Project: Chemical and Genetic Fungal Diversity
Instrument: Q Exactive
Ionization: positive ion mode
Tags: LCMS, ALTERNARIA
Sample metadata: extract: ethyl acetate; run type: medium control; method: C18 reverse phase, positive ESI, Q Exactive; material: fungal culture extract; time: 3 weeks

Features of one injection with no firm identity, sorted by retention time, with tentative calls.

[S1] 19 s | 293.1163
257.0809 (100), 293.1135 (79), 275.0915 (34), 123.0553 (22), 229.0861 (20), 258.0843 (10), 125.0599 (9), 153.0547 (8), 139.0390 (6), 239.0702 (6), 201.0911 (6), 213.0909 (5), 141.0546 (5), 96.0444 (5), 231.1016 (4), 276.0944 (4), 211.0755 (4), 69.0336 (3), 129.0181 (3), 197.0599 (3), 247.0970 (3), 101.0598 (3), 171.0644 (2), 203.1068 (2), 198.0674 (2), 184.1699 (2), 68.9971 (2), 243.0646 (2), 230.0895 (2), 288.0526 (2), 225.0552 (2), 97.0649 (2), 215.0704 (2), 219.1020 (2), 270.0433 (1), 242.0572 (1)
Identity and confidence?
Probably not a sample metabolite as such: calcium adduct ion, CaC10H23NO6+.

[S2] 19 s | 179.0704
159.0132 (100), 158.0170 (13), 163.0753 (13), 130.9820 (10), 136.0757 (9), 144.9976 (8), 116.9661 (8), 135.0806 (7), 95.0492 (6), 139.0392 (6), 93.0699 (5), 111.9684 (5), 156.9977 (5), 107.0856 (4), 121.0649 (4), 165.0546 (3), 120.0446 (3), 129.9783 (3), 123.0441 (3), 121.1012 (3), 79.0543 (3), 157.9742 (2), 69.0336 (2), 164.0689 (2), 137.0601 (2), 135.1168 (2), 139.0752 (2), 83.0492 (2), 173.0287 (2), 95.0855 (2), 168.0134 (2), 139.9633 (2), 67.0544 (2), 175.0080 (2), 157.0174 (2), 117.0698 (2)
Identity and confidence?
Ion formula probably C10H11O3+. Some main peaks are unassigned, so the spectrum may be mixed.

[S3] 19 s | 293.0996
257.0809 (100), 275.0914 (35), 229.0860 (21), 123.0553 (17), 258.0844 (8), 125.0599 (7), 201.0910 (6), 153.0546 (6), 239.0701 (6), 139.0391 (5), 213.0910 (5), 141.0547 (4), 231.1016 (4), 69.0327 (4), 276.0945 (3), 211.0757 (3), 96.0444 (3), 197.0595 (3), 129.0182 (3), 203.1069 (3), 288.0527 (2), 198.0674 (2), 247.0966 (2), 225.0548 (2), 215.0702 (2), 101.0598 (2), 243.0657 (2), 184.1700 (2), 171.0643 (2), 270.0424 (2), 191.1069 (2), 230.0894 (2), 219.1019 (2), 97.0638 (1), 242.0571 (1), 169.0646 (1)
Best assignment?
Ion formula probably C13H18NaO6+. Another ion of the same compound would help confirm this.

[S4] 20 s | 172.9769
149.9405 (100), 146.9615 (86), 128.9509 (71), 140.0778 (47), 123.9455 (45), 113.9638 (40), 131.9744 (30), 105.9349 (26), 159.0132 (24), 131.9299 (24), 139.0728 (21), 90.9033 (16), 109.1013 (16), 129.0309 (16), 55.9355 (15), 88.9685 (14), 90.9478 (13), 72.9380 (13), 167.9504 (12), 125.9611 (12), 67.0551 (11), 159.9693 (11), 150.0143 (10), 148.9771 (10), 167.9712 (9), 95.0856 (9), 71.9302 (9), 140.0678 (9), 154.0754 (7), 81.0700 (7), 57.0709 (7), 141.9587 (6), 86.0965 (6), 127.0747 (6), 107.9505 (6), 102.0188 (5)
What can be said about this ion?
Reads as inorganic or metal-containing ion.

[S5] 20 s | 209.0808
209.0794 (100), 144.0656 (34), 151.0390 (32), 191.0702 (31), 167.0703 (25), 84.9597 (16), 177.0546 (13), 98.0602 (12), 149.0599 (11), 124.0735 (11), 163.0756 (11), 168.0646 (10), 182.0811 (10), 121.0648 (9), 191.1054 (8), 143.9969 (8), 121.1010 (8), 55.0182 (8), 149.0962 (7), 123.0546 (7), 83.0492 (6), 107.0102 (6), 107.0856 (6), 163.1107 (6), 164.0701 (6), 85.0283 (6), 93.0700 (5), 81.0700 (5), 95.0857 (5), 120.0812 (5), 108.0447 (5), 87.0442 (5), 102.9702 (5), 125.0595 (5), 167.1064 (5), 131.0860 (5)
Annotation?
Losses from the precursor: H2O to 191.0702, CH4O to 177.0546, C2H2O to 167.0703, C2H4O2 to 149.0599. Small ions: 121.1010 C9H13+, 121.0648 C8H9O+, 98.0602 C5H8NO+.

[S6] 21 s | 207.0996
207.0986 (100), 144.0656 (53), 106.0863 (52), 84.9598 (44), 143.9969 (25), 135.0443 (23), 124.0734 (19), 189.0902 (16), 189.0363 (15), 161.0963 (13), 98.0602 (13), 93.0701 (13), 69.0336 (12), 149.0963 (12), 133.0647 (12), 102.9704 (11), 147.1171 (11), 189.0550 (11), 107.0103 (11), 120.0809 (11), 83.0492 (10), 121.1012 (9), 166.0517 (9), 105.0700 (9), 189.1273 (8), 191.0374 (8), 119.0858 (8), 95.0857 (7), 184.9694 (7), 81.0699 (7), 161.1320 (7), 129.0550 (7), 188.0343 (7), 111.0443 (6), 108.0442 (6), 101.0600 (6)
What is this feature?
Losses from the precursor: H2O to 189.0902. Small ions: 144.0656 C6H10NO3+, 106.0863 C4H12NO2+, 98.0602 C5H8NO+.

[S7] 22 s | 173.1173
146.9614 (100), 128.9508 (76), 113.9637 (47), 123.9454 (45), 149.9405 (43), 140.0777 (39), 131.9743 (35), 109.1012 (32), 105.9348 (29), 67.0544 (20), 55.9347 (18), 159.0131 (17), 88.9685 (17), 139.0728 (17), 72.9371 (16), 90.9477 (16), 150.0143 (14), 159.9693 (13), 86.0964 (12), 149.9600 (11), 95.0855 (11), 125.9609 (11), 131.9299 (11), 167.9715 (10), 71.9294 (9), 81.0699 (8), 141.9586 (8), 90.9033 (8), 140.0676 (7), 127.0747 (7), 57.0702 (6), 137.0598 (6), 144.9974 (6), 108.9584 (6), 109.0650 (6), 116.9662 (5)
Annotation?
Losses from the precursor: CH2O2 + H2O to 109.1012. Small ions: 109.1012 C8H13+, 95.0855 C7H11+, 67.0544 C5H7+.

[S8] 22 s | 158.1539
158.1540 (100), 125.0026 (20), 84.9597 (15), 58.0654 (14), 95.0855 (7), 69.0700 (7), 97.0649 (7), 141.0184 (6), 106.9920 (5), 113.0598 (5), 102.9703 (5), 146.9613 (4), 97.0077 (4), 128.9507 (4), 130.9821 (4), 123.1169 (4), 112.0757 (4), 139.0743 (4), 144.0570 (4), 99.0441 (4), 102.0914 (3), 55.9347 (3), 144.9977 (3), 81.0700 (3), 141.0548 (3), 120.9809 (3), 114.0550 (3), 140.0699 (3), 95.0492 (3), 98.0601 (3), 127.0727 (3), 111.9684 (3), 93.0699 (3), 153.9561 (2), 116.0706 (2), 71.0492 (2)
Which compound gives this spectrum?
Losses from the precursor: H2O + NH3 to 123.1169, C4H8 to 102.0914. Assigned ions: 95.0855 C7H11+, 58.0654 C3H8N+. Ion formula probably C9H20NO+.
